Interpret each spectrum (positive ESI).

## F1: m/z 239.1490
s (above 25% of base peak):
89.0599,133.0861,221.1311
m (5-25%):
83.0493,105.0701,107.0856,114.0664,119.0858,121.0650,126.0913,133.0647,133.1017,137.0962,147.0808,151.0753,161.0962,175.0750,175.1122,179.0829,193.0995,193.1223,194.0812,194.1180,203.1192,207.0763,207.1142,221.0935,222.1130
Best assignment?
Fragments with one fitting formula: 126.0913 C7H12NO+, 114.0664 C4H8N3O+, 89.0599 C4H9O2+. Retention 2.4 min.

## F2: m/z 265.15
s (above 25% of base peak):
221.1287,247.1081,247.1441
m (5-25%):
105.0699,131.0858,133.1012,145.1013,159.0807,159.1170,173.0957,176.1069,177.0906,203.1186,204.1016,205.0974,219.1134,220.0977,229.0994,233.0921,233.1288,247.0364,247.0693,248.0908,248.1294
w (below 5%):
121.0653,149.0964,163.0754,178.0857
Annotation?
Unassigned. Retention 2.5 min.

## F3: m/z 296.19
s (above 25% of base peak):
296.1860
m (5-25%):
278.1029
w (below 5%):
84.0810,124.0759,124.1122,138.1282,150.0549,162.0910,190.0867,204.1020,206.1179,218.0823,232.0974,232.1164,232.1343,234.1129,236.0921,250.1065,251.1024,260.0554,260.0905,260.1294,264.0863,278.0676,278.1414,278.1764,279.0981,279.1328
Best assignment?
Fragments with one fitting formula: 138.1282 C9H16N+, 124.1122 C8H14N+, 84.0810 C5H10N+. Retention 2.5 min.

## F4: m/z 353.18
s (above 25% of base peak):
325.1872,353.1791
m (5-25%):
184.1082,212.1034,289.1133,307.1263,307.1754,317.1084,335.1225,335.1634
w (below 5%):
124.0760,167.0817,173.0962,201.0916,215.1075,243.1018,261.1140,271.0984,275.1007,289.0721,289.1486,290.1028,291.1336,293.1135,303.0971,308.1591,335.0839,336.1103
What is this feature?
Fragments with one fitting formula: 167.0817 C8H11N2O2+, 124.0760 C7H10NO+. Retention 2.5 min.

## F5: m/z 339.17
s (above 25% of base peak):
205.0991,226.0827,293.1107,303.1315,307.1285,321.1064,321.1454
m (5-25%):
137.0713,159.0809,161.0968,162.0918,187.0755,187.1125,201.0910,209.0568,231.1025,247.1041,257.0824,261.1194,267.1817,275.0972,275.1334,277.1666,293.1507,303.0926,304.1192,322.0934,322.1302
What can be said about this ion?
Fragments with one fitting formula: 137.0713 C7H9N2O+. Retention 2.5 min.

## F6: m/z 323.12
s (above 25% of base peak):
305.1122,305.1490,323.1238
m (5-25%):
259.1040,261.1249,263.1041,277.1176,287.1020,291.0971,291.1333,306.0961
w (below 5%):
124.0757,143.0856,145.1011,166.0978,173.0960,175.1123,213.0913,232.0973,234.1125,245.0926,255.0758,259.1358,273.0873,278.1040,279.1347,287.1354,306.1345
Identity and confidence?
Fragments with one fitting formula: 143.0856 C11H11+, 124.0757 C7H10NO+. Retention 2.6 min.

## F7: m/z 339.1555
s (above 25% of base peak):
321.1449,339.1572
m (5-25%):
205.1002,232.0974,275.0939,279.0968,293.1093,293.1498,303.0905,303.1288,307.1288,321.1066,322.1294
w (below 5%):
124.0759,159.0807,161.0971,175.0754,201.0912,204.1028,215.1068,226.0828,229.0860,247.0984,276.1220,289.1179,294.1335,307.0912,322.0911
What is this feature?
Fragments with one fitting formula: 124.0759 C7H10NO+. Retention 2.6 min.

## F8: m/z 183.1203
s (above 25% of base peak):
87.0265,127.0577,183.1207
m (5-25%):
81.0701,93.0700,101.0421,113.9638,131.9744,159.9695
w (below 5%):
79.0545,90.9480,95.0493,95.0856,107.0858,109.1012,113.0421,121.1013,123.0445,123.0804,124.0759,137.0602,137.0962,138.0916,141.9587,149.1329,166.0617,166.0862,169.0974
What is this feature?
Fragments with one fitting formula: 149.1329 C11H17+, 95.0856 C7H11+, 93.0700 C7H9+, 81.0701 C6H9+. Retention 2.6 min.

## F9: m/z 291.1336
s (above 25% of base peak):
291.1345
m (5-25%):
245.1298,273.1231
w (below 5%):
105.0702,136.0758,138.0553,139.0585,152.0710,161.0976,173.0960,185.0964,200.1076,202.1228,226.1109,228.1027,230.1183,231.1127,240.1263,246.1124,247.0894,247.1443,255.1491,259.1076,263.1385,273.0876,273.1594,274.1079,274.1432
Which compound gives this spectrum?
Fragments with one fitting formula: 152.0710 C8H10NO2+, 138.0553 C7H8NO2+, 136.0758 C8H10NO+, 105.0702 C8H9+. Retention 2.6 min.

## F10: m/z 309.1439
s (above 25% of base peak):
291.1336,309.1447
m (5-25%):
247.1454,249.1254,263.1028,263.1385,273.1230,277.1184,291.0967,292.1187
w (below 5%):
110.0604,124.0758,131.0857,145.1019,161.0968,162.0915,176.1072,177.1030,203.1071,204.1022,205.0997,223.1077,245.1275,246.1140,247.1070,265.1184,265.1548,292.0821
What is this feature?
Fragments with one fitting formula: 131.0857 C10H11+, 124.0758 C7H10NO+, 110.0604 C6H8NO+. Retention 2.6 min.

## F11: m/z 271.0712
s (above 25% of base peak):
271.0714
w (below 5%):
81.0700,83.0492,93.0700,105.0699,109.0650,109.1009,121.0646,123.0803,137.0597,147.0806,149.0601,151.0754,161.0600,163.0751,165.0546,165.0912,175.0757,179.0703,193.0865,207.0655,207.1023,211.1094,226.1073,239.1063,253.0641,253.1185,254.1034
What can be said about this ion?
Fragments with one fitting formula: 109.1009 C8H13+, 109.0650 C7H9O+, 105.0699 C8H9+, 93.0700 C7H9+, 83.0492 C5H7O+, 81.0700 C6H9+. Retention 2.6 min.

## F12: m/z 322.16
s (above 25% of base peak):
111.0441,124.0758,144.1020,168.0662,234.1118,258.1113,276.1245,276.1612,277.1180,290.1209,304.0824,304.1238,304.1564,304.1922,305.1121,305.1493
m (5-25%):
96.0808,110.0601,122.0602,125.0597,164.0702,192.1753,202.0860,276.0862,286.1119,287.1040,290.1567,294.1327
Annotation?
Fragments with one fitting formula: 144.1020 C7H14NO2+, 125.0597 C7H9O2+, 124.0758 C7H10NO+, 122.0602 C7H8NO+, 111.0441 C6H7O2+, 110.0601 C6H8NO+, 96.0808 C6H10N+. Retention 2.6 min.

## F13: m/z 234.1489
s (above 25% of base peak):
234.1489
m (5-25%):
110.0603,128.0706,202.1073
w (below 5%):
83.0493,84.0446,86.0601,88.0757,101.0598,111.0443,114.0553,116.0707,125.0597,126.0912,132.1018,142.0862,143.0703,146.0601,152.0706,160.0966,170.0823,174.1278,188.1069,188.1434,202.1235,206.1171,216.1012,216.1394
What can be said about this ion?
Fragments with one fitting formula: 174.1278 C12H16N+, 152.0706 C8H10NO2+, 142.0862 C7H12NO2+, 128.0706 C6H10NO2+, 126.0912 C7H12NO+, 125.0597 C7H9O2+, 116.0707 C5H10NO2+, 114.0553 C5H8NO2+, 111.0443 C6H7O2+, 110.0603 C6H8NO+, 101.0598 C5H9O2+, 88.0757 C4H10NO+, 86.0601 C4H8NO+, 84.0446 C4H6NO+, 83.0493 C5H7O+. Retention 2.6 min.

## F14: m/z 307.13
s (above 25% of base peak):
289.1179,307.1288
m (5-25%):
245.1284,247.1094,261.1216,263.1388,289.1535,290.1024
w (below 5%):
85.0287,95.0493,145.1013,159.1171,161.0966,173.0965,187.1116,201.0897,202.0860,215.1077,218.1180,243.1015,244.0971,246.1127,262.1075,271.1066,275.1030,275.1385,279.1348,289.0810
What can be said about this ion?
Fragments with one fitting formula: 159.1171 C12H15+, 95.0493 C6H7O+, 85.0287 C4H5O2+. Retention 2.6 min.

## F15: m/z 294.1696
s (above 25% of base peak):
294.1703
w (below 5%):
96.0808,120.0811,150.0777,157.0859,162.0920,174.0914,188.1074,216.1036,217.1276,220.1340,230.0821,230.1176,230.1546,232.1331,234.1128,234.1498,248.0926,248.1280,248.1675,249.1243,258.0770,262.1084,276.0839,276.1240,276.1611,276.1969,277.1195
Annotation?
Fragments with one fitting formula: 150.0777 C6H8N5+, 120.0811 C8H10N+, 96.0808 C6H10N+. Retention 2.6 min.

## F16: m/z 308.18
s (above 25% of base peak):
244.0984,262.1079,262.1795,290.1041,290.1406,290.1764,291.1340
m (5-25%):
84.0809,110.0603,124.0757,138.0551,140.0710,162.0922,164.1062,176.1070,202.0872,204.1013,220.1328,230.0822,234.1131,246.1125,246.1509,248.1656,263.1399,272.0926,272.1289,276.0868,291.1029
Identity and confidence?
Fragments with one fitting formula: 124.0757 C7H10NO+, 110.0603 C6H8NO+, 84.0809 C5H10N+. Retention 2.6 min.

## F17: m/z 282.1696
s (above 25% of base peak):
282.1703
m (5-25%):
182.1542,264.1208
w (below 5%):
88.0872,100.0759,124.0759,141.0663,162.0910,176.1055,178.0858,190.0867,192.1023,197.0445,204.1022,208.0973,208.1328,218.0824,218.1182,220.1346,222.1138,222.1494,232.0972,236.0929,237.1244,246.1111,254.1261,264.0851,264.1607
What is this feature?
Fragments with one fitting formula: 124.0759 C7H10NO+, 100.0759 C5H10NO+, 88.0872 C3H10N3+. Retention 2.6 min.

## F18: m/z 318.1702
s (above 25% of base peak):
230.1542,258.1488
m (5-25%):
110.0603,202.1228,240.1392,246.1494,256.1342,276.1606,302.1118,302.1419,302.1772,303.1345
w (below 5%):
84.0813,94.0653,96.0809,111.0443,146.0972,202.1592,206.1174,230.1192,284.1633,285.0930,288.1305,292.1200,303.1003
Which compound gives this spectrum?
Fragments with one fitting formula: 110.0603 C6H8NO+. Retention 2.7 min.

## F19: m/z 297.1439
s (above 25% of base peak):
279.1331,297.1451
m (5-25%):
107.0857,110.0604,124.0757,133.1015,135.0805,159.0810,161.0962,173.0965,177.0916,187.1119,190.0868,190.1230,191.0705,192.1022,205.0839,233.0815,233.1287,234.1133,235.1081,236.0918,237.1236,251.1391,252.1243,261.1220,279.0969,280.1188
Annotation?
Fragments with one fitting formula: 135.0805 C9H11O+, 124.0757 C7H10NO+, 110.0604 C6H8NO+, 107.0857 C8H11+. Retention 2.7 min.

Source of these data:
Source given for the study: environmental samples
Instrument: Q Exactive
Sample: latitude and longitude as deposited: 34.85 N, 121.49 W; extract: PPL solid-phase extraction, methanol elution; method: C18 reverse phase, positive ESI, Q Exactive; material: seawater dissolved organic matter
Project: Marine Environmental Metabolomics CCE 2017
